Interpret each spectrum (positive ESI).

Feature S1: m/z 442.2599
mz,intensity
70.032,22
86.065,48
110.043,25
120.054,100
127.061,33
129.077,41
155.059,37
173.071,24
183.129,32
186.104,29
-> No confident formula. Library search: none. Retention time: 2.6 min.

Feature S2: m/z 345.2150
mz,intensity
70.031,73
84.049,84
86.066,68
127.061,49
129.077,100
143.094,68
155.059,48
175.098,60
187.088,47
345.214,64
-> No confident formula. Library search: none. Retention time: 0.4 min.

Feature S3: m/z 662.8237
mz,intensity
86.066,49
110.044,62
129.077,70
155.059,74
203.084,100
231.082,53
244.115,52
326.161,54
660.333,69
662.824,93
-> No confident formula. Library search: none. Retention time: 2.6 min.

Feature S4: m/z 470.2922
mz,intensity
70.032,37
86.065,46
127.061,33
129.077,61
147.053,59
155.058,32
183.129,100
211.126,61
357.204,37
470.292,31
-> No confident formula. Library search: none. Retention time: 2.3 min.

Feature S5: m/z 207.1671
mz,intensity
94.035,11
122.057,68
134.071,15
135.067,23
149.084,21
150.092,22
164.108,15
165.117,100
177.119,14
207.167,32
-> No confident formula. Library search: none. Retention time: 3.4 min.

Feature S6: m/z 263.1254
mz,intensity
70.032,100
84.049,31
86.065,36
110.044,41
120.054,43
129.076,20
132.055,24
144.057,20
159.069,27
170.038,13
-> Fragments with one fitting formula: 132.055 C7H6N3+. No confident formula. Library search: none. Retention time: 0.7 min.

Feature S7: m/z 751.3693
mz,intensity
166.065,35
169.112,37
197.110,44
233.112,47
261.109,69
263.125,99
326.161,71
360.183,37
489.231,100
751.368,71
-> Ion formula probably C38H51N6O10+. The call may need more than this one scan. Retention time: 3.1 min.
Fragment ions: 751.368 C38H51N6O10+ precursor | 489.231 C19H33N6O9+ | 233.112 C9H17N2O5+ | 166.065 C12H8N+
Structure candidates for C38H50N6O10 [M+H]+, most likely first: 42% CC(C)C(NC(=O)C1CCCN1C(=O)C(N)Cc1ccc(O)cc1)C(=O)NC(CCC(=O)O)C(=O)N1CCCC1C(=O)NC(Cc1ccccc1)C(=O)O | 58% other

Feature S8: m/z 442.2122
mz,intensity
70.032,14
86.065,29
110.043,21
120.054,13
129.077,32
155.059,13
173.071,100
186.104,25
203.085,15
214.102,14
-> No confident formula. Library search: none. Retention time: 2.6 min.

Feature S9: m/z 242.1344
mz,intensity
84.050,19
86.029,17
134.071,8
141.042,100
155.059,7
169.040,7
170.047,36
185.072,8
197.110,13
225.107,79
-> Losses from the precursor: NH3 to 225.107. No confident formula. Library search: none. Retention time: 0.2 min.

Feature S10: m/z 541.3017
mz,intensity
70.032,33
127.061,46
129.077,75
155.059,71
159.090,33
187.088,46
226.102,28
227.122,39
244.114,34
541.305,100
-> No confident formula. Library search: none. Retention time: 2.1 min.

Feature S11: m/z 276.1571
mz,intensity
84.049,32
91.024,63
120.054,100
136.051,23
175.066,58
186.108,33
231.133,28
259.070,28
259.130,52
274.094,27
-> Losses from the precursor: NH3 to 259.130. No confident formula. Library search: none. Retention time: 0.6 min.

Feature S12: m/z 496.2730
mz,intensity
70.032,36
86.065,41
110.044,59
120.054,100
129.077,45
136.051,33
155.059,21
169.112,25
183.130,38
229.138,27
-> No confident formula. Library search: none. Retention time: 2.9 min.

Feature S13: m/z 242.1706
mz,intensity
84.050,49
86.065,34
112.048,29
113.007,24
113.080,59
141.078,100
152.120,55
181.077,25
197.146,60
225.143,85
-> Losses from the precursor: NH3 to 225.143. No confident formula. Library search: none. Retention time: 0.5 min.

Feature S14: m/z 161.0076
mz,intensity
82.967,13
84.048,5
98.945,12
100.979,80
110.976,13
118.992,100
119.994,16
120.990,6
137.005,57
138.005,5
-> Reads as inorganic or metal-containing ion. A better scan would help confirm this. Retention time: 0.2 min.

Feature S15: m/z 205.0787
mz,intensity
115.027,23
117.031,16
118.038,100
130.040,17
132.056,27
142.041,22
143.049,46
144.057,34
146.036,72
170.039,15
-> No confident formula. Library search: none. Retention time: 0.6 min.

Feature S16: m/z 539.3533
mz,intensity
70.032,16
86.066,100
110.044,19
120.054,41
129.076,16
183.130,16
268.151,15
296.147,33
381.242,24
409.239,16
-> No confident formula. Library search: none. Retention time: 3.4 min.

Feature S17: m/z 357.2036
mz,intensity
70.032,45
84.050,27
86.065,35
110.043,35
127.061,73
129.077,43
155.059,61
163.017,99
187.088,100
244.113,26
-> No confident formula. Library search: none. Retention time: 0.9 min.

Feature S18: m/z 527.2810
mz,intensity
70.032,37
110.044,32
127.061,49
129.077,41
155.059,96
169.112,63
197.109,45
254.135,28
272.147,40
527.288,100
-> No confident formula. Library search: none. Retention time: 1.0 min.

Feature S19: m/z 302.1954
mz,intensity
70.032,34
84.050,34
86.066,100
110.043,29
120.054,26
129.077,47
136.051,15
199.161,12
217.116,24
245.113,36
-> No confident formula. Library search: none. Retention time: 1.2 min.

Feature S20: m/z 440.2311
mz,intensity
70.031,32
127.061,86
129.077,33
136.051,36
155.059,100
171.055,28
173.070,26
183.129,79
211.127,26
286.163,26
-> No confident formula. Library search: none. Retention time: 1.3 min.

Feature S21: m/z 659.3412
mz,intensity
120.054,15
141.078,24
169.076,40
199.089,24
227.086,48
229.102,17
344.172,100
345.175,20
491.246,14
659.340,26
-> Ion formula probably C32H47N6O9+. The call may need more than this one scan. Retention time: 3.0 min.
Fragment ions: 659.340 C32H47N6O9+ precursor | 491.246 C19H35N6O9+ | 344.172 C17H22N5O3+ | 169.076 C11H9N2+
Structure candidates for C32H46N6O9 [M+H]+, most likely first: 13% CC(N)C(=O)N1CCCC1C(=O)NC(Cc1ccccc1)C(=O)N1CCCC1C(=O)NC(CCC(=O)O)C(=O)NC(C(=O)O)C(C)C (in silico) | 87% other

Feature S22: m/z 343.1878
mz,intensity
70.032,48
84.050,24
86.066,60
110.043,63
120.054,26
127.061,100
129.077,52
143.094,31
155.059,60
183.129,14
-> No confident formula. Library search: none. Retention time: 1.3 min.

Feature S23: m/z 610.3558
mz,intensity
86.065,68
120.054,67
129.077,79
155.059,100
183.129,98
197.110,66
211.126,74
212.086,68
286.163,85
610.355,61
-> No confident formula. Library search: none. Retention time: 2.8 min.

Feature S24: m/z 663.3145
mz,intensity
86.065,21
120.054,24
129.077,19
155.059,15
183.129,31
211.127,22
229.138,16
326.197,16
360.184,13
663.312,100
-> No confident formula. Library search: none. Retention time: 3.3 min.

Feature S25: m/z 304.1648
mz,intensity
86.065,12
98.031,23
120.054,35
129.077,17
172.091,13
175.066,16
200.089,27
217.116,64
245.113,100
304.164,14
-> Likely magnesium adduct ion: MgC14H29O3Cl+. Retention time: 0.8 min.

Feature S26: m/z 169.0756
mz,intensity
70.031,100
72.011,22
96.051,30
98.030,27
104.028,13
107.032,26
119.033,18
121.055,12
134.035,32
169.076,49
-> No confident formula. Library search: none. Retention time: 0.5 min.

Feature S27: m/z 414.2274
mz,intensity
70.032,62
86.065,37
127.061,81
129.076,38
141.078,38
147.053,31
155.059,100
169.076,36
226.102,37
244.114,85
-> No confident formula. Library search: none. Retention time: 0.9 min.

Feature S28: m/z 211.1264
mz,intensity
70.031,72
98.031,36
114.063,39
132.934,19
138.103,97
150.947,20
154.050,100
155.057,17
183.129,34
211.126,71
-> No confident formula. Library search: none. Retention time: 0.0 min.

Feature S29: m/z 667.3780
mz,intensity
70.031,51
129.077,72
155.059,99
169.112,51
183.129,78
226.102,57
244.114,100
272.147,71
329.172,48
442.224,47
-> No confident formula. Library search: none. Retention time: 2.7 min.

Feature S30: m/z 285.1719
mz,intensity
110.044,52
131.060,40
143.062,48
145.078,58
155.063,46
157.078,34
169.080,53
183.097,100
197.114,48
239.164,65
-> Fragments with one fitting formula: 131.060 C8H7N2+. No confident formula. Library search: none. Retention time: 3.2 min.

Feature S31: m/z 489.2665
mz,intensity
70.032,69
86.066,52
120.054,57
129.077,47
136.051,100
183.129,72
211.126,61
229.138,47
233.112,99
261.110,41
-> No confident formula. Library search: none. Retention time: 2.8 min.

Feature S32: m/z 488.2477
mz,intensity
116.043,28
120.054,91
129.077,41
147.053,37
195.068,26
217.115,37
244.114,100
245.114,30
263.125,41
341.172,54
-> No confident formula. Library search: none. Retention time: 2.0 min.

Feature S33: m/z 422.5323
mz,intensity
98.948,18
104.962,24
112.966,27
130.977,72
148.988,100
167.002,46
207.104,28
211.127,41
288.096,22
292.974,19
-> Reads as inorganic or metal-containing ion. Retention time: 0.2 min.

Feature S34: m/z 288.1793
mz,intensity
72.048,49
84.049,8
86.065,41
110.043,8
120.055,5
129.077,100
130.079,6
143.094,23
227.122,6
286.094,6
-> Likely magnesium adduct ion: MgC13H28O5+. Retention time: 1.9 min.

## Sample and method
Source: Paenibacillus
MS platform: impact HD
Study design: Paenibacillus cultures were grown in nutrient broth or BHI medium supplemented with coffee extracts or other additives (S1, S2) at several doses. Cultures were sampled at 48 h and 96 h to see how additives change the metabolome.
Preparation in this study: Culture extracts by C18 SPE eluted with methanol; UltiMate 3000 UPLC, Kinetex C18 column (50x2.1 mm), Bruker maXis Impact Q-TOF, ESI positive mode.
Treatment: coffee extract
Medium: Nutrient Broth
Material: bacterial culture extract
Time: 48 h
Study: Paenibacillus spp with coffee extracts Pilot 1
Keywords: Paenibacillus, Coffee
Repository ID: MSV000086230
